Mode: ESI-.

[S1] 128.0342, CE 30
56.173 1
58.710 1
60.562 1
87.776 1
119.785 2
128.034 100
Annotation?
Tentative composition C5H6NO3-. This scan alone may not settle the call. tR 178 s.

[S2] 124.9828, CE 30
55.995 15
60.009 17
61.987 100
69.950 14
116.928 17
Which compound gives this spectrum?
Reads as inorganic or metal-containing ion. Confidence 0.65. tR 180 s.

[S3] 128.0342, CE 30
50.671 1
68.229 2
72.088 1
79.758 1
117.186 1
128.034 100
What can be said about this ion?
Tentative composition C5H6NO3-. This scan alone may not settle the call. tR 181 s.

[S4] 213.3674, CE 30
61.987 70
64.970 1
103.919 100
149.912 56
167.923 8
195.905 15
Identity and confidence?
Reads as inorganic or metal-containing ion. Confidence 0.80. tR 183 s.

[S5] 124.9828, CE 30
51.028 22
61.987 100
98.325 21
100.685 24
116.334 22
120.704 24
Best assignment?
Reads as inorganic or metal-containing ion. This scan alone may not settle the call. Confidence 0.78. tR 183 s.

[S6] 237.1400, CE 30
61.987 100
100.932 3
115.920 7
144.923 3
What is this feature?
Reads as inorganic or metal-containing ion. Confidence 0.80. tR 185 s.

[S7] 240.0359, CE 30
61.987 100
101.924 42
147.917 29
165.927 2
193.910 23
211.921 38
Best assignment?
Reads as inorganic or metal-containing ion. Confidence 0.80. tR 185 s.

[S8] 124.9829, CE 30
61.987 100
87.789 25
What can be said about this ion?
Reads as inorganic or metal-containing ion. This scan alone may not settle the call. Confidence 0.78. tR 186 s.

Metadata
Organism: Arabidopsis thaliana
Acquired on: Thermo Q Exactive HF hybrid Orbitrap
Material: plant tissue
Method: HILIC amide, negative mode
Study: Arabidopsis Nit1 knockout metabolomics
Accession: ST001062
